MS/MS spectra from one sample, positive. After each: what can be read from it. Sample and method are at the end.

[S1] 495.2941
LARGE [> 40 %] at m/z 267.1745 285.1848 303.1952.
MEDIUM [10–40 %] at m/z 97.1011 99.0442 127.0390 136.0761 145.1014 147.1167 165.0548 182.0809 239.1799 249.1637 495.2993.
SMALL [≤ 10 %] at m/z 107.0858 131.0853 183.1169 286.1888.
C27H43O8+; most likely C27H42O8 as [M+H]+. No structure assigned. Class: Steroids and steroid derivatives. This scan alone may not settle the call. Retention 4.4 min.

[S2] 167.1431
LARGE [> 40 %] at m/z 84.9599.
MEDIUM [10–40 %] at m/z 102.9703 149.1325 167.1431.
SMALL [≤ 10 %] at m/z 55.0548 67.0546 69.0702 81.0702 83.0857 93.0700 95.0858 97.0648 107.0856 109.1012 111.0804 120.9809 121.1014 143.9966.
Neutral losses: H2O to 149.1325. The ion is C11H19O+. Much of the strong signal is not assigned to this ion. Retention 4.4 min.

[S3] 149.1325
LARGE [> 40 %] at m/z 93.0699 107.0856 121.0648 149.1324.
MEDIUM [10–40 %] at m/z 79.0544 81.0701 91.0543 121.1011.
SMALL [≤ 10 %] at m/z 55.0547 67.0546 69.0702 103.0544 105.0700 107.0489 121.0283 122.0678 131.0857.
Neutral losses: C2H4 to 121.1011, C3H6 to 107.0856, C4H8 to 93.0699, C5H8 to 81.0701. Assigned ions: 121.1011 C9H13+, 107.0856 C8H11+, 93.0699 C7H9+, 81.0701 C6H9+. The ion is C11H17+. Retention 4.4 min.

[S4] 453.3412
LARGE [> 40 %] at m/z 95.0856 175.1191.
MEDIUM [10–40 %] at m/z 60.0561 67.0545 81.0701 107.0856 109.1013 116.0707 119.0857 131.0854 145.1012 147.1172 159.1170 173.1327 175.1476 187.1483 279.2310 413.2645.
Low-mass fragments fit 173.1327 C13H17+, 109.1013 C8H13+, 95.0856 C7H11+, 81.0701 C6H9+, 67.0545 C5H7+. Retention 4.4 min.

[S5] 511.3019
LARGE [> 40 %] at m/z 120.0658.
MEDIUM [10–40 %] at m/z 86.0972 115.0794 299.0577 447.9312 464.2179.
Low-mass fragments fit 120.0658 C4H10NO3+, 86.0972 C5H12N+. Retention 4.5 min.

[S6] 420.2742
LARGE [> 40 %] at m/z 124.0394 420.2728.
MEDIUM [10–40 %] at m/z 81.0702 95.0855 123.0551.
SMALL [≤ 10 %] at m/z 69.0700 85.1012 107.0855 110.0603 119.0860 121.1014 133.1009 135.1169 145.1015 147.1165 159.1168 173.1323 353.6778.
Tentative formulas, best first: C24H38NO5+ (score 0.75, explains 87%). Under C24H38NO5+: assigned ions: 159.1168 C12H15+, 135.1169 C10H15+, 133.1009 C10H13+, 107.0855 C8H11+, 95.0855 C7H11+, 81.0702 C6H9+. Retention 4.5 min.

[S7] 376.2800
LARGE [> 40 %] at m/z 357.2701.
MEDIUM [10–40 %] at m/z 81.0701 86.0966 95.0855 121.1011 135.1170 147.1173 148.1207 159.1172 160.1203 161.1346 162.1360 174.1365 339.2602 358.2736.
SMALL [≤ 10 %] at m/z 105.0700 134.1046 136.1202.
Low-mass fragments fit 159.1172 C12H15+, 147.1173 C11H15+, 121.1011 C9H13+, 86.0966 C5H12N+, 81.0701 C6H9+. Retention 4.5 min.

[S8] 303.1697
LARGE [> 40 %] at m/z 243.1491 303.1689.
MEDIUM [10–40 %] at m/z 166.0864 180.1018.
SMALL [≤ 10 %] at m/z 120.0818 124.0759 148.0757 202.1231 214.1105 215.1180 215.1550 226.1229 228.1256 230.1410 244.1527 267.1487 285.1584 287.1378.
Neutral losses: C2H4O2 to 243.1491. [M+H]+ of C17H22N2O3; a weak lead is CCC1=C(C)C(=O)NC1=Cc1[nH]c(C)c(CCC(=O)O)c1C or something close to it. Class: Tetrapyrroles and derivatives. Retention 4.5 min.
Ranked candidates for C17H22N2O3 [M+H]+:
CCC1=C(C)C(=O)NC1=Cc1[nH]c(C)c(CCC(=O)O)c1C 0.29
CCC1=C(CC)C(=Cc2[nH]cc(CCC(=O)O)c2C)NC1=O 0.05
CCC1=C(C)C(=O)NC1=Cc1cc(C)c(CCCC(=O)O)[nH]1 0.04
other 0.62

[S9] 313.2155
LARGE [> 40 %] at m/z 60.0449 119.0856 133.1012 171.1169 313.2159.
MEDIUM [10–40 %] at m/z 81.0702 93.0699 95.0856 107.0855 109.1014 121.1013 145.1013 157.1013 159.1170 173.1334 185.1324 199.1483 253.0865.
Main product ions: 171.1169 C13H15+, 157.1013 C12H13+, 133.1012 C10H13+, 119.0856 C9H11+. Ion formula probably C21H29O2+. Retention 4.6 min.

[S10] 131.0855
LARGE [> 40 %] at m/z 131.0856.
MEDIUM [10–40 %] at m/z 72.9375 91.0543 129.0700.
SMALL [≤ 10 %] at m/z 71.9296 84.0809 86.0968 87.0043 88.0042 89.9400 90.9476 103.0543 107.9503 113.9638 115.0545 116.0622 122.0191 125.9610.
Neutral losses: C2H4 to 103.0543. Low-mass fragments fit 129.0700 C10H9+, 115.0545 C9H7+, 103.0543 C8H7+, 91.0543 C7H7+. Retention 4.6 min.

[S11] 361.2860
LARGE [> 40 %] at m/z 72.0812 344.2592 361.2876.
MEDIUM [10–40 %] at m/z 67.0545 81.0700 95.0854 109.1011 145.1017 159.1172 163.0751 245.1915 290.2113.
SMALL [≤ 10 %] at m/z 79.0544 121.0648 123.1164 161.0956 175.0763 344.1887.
Neutral losses: NH3 to 344.2592. Low-mass fragments fit 145.1017 C11H13+, 95.0854 C7H11+, 81.0700 C6H9+, 72.0812 C4H10N+, 67.0545 C5H7+. Tentative formulas, best first: C22H37N2O2+ (score 0.78, explains 88%). If right, neutral C22H36N2O2, [M+H]+. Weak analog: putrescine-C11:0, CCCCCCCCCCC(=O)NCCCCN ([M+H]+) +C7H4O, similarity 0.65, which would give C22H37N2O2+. Retention 4.6 min.

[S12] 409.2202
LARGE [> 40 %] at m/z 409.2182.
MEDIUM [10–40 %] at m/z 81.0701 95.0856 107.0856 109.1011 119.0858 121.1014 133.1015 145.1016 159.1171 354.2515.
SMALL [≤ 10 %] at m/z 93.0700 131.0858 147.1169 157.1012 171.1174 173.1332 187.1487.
Low-mass fragments fit 159.1171 C12H15+, 145.1016 C11H13+, 119.0858 C9H11+, 107.0856 C8H11+, 95.0856 C7H11+. Tentative formulas, best first: C22H33O7+ (score 0.23, explains 94%). Retention 4.6 min.

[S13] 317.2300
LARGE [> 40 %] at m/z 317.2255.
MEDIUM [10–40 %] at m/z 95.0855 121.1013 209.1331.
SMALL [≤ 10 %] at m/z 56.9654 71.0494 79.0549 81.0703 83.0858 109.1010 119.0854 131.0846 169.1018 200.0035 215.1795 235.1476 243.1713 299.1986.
Low-mass fragments fit 121.1013 C9H13+, 119.0854 C9H11+, 109.1010 C8H13+, 95.0855 C7H11+, 81.0703 C6H9+. Retention 4.6 min.

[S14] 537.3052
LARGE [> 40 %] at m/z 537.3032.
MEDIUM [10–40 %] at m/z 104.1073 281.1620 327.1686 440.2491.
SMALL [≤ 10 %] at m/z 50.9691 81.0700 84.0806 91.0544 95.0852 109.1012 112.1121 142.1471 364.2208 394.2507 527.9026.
Ion formula probably C28H42N4NaO5+. Retention 4.7 min.

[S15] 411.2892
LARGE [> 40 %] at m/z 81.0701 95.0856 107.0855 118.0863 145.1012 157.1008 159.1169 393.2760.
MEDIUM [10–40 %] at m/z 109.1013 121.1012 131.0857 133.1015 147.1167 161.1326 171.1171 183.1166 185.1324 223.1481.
Low-mass fragments fit 159.1169 C12H15+, 145.1012 C11H13+, 118.0863 C5H12NO2+, 95.0856 C7H11+, 81.0701 C6H9+. Retention 4.7 min.

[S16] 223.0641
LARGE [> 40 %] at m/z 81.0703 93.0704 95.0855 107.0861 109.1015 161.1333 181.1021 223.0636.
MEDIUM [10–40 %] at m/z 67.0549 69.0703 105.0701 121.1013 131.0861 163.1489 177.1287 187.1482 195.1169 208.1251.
Reads as inorganic or metal-containing ion. This scan alone may not settle the call. Retention 4.7 min.

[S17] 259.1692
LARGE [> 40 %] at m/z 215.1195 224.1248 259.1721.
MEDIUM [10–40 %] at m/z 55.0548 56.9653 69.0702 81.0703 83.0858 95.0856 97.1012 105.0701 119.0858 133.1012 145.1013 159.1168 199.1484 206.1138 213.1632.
Neutral losses: CH2O2 to 213.1632, C2H4O2 to 199.1484. Low-mass fragments fit 159.1168 C12H15+, 97.1012 C7H13+, 95.0856 C7H11+, 69.0702 C5H9+, 55.0548 C4H7+. Retention 4.7 min.

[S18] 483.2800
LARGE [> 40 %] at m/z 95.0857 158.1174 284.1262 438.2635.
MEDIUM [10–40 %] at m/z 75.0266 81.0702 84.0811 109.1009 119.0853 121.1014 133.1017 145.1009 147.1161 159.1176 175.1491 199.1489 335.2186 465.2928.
Low-mass fragments fit 133.1017 C10H13+, 119.0853 C9H11+, 95.0857 C7H11+, 84.0811 C5H10N+, 81.0702 C6H9+. Retention 4.7 min.

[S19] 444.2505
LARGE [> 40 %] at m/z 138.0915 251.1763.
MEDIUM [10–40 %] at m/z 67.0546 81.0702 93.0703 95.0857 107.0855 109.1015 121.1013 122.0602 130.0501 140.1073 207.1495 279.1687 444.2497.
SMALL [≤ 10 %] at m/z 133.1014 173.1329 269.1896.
Low-mass fragments fit 140.1073 C8H14NO+, 138.0915 C8H12NO+, 122.0602 C7H8NO+, 107.0855 C8H11+, 95.0857 C7H11+. Tentative formulas, best first: C22H39NO6P+ (score 0.58, explains 95%). If right, neutral C22H38NO6P, [M+H]+. Retention 4.7 min.

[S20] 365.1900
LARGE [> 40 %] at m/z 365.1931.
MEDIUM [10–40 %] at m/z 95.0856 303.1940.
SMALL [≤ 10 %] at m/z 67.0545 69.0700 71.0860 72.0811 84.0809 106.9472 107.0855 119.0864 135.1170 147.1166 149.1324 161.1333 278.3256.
Low-mass fragments fit 147.1166 C11H15+, 135.1170 C10H15+, 119.0864 C9H11+, 107.0855 C8H11+, 95.0856 C7H11+. Retention 4.7 min.

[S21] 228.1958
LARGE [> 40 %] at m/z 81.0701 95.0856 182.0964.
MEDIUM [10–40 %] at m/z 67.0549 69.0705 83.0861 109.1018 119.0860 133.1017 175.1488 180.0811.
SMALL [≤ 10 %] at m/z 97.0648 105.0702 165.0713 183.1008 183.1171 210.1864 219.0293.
The ion is C13H26NO2+. Retention 4.7 min.

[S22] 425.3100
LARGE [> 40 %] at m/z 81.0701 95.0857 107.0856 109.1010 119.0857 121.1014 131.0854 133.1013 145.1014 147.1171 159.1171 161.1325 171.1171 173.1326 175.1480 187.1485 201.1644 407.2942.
Ion formula probably C24H42NO5+. What was isolated is the M+1 isotope of that ion. Retention 4.7 min.

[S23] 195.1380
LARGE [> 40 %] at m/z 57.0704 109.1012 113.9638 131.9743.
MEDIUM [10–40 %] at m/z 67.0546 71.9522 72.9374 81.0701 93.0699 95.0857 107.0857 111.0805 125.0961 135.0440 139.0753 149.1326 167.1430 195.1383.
Neutral losses: CO to 167.1430, CH2O2 to 149.1326, C4H8 to 139.0753. Peaks explained: 149.1326 C11H17+, 111.0805 C7H11O+, 109.1012 C8H13+, 57.0704 C4H9+. C12H19O2+; most likely C12H18O2 as [M+H]+. No structure assigned. Retention 4.8 min.

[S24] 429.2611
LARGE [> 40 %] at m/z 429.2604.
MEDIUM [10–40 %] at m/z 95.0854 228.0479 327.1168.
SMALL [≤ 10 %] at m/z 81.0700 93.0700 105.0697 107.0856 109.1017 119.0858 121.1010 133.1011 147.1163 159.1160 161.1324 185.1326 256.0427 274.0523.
Ion formula probably C24H38NaO5+. Retention 4.8 min.

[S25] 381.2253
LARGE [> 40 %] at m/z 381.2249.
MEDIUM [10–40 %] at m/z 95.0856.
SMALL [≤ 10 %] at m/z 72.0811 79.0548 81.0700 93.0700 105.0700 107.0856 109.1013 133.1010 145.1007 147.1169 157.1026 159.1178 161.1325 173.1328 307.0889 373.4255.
Ion formula probably C19H34NaO6+. This ion alone may not settle the call. Retention 4.8 min.

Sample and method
Species: Mus musculus
Acquired on: Q Exactive
Extract: methanol-water (1:1)
Latitude and longitude as deposited: 42.06 N, 87.67 W
Method: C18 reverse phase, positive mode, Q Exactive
Strain: C57BL/6N
Material: stool
Sleep: ad libitum
Treatment: BBS (control)
Time: pre sleep deprivation
Title: ONR Primary - Stool
MassIVE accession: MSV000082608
